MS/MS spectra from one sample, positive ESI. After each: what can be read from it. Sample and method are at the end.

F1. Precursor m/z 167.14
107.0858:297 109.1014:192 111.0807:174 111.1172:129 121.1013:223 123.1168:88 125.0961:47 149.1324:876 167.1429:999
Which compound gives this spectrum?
By mass alone: 123.1168 C9H15+, 109.1014 C8H13+, 107.0858 C8H11+. tR 5.5 min.

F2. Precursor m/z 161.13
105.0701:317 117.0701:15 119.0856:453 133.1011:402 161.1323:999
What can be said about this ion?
No annotation. tR 5.6 min.

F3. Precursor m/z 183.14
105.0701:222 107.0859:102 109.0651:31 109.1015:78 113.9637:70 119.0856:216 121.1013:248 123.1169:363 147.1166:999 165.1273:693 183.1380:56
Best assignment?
By mass alone: 109.1015 C8H13+, 107.0859 C8H11+. tR 5.6 min.

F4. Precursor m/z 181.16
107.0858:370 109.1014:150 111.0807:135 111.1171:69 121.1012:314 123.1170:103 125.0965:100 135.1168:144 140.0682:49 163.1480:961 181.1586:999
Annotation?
By mass alone: 163.1480 C12H19+, 135.1168 C10H15+, 125.0965 C8H13O+, 123.1170 C9H15+, 111.1171 C8H15+, 111.0807 C7H11O+, 109.1014 C8H13+, 107.0858 C8H11+. tR 5.6 min.

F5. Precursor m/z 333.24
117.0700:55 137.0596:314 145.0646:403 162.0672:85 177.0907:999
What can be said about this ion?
By mass alone: 117.0700 C9H9+. tR 5.6 min.

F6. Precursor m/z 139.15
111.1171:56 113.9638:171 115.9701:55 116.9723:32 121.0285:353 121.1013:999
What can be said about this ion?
By mass alone: 111.1171 C8H15+. tR 5.6 min.

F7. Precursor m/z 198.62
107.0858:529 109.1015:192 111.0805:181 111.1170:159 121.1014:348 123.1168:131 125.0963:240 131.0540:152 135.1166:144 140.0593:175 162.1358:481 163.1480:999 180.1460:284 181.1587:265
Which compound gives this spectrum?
Unknown. tR 5.6 min.

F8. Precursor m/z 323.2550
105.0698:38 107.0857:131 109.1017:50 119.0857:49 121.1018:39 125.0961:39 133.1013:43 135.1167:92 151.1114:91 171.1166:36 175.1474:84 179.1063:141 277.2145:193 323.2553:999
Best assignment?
By mass alone: 119.0857 C9H11+, 109.1017 C8H13+, 107.0857 C8H11+, 105.0698 C8H9+. tR 5.9 min.

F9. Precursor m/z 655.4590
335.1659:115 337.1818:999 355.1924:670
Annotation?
No confident match or formula. tR 5.9 min.

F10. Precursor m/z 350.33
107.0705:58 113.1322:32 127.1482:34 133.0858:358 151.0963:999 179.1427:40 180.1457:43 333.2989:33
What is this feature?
By mass alone: 133.0858 C6H13O3+, 107.0705 C4H11O3+. Often a marker: 133.0858 (polyethylene glycol unit); isomers are possible. tR 5.9 min.

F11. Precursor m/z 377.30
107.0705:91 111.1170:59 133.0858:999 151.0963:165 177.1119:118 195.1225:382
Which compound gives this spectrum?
By mass alone: 133.0858 C6H13O3+, 111.1170 C8H15+, 107.0705 C4H11O3+. Often a marker: 133.0858 (polyethylene glycol unit); isomers are possible. tR 6.0 min.

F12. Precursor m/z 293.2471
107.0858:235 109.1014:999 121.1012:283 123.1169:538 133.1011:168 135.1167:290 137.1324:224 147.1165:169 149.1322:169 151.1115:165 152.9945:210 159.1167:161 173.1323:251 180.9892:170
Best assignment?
By mass alone: 151.1115 C10H15O+, 149.1322 C11H17+, 147.1165 C11H15+, 137.1324 C10H17+, 135.1167 C10H15+, 133.1011 C10H13+, 123.1169 C9H15+, 109.1014 C8H13+, 107.0858 C8H11+. tR 6.1 min.

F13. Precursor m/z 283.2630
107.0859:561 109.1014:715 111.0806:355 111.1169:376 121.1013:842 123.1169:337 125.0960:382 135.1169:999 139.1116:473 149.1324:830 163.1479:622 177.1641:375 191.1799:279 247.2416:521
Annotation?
By mass alone: 139.1116 C9H15O+, 125.0960 C8H13O+, 123.1169 C9H15+, 111.1169 C8H15+, 111.0806 C7H11O+, 109.1014 C8H13+. tR 6.2 min.

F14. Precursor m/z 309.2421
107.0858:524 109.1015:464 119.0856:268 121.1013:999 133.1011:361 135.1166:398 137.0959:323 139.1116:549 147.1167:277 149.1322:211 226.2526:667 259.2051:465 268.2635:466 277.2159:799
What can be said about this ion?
By mass alone: 149.1322 C11H17+, 147.1167 C11H15+, 139.1116 C9H15O+, 137.0959 C9H13O+, 135.1166 C10H15+, 133.1011 C10H13+, 119.0856 C9H11+, 109.1015 C8H13+, 107.0858 C8H11+. tR 6.2 min.

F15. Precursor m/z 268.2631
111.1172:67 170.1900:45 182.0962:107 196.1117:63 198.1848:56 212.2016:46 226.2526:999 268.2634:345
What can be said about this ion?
By mass alone: 111.1172 C8H15+. tR 6.3 min.

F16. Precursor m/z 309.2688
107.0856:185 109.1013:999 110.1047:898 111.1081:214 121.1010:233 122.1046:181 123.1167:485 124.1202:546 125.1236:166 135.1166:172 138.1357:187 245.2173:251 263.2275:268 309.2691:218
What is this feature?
By mass alone: 109.1013 C8H13+, 107.0856 C8H11+. tR 6.3 min.

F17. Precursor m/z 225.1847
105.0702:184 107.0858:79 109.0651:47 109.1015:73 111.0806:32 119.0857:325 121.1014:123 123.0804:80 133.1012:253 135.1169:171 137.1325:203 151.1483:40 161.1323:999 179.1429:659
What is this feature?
By mass alone: 137.1325 C10H17+, 135.1169 C10H15+, 123.0804 C8H11O+, 109.1015 C8H13+, 107.0858 C8H11+. tR 6.3 min.

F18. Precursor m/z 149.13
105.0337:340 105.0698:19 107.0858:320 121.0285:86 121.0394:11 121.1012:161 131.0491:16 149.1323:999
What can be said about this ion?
No confident match or formula. tR 6.3 min.

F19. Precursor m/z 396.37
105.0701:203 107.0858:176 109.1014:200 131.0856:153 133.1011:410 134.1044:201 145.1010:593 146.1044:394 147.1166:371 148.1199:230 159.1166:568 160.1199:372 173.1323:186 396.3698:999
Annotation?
Ion formula probably C29H47+. Class: Steroids and steroid derivatives. The selected precursor is its M+1 isotope peak. tR 6.3 min.

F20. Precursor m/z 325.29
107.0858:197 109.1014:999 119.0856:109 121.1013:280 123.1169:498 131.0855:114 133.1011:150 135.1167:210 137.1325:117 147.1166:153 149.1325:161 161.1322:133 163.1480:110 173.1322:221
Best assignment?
By mass alone: 173.1322 C13H17+, 163.1480 C12H19+, 161.1322 C12H17+, 149.1325 C11H17+, 147.1166 C11H15+, 137.1325 C10H17+, 135.1167 C10H15+, 133.1011 C10H13+, 131.0855 C10H11+, 123.1169 C9H15+, 119.0856 C9H11+, 109.1014 C8H13+, 107.0858 C8H11+. tR 6.3 min.

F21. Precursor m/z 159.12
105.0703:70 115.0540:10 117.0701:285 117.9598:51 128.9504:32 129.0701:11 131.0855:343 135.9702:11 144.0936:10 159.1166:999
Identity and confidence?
Unknown. tR 6.3 min.

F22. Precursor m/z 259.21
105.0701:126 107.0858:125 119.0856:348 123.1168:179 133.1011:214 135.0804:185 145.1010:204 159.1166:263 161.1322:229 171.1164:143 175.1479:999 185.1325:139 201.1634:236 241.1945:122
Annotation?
No annotation. tR 6.3 min.

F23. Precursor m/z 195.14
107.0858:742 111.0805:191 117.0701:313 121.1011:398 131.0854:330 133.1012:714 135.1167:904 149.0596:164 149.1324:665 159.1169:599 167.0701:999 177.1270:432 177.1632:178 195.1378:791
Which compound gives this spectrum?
By mass alone: 107.0858 C8H11+. tR 6.3 min.

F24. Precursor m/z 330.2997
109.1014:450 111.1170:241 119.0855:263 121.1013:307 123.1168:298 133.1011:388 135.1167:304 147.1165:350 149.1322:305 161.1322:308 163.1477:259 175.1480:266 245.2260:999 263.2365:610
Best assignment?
By mass alone: 123.1168 C9H15+, 119.0855 C9H11+, 111.1170 C8H15+, 109.1014 C8H13+. tR 6.3 min.

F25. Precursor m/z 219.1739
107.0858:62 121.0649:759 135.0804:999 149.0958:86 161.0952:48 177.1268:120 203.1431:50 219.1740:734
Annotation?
By mass alone: 149.0958 C10H13O+, 135.0804 C9H11O+, 121.0649 C8H9O+, 107.0858 C8H11+. tR 6.6 min.

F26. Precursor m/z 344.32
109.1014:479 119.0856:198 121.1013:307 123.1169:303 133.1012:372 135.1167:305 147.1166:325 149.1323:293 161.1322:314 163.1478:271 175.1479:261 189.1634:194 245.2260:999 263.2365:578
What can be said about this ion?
By mass alone: 135.1167 C10H15+, 133.1012 C10H13+, 123.1169 C9H15+, 119.0856 C9H11+, 109.1014 C8H13+. tR 6.6 min.

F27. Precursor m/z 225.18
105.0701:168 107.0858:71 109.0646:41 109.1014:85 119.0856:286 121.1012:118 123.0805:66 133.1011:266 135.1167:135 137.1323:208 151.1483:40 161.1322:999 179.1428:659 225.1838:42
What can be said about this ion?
Not annotated. tR 6.6 min.

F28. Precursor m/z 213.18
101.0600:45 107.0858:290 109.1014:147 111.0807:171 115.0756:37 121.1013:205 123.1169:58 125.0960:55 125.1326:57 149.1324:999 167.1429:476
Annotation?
Not annotated. tR 6.6 min.

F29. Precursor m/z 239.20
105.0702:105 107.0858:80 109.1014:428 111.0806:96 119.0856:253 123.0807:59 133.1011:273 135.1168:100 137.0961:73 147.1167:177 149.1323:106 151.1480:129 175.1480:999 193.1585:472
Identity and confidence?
By mass alone: 151.1480 C11H19+, 149.1323 C11H17+, 137.0961 C9H13O+, 135.1168 C10H15+, 123.0807 C8H11O+, 111.0806 C7H11O+, 109.1014 C8H13+, 107.0858 C8H11+. tR 6.6 min.

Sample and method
The study covers: Homo sapiens, Felis catus
Instrument: qExactive
Method: C18 reversed phase, positive mode, QExactive, data-dependent MS/MS
Extract: 70% methanol swab extract
Title: Fermentation Festival Samples GNPS
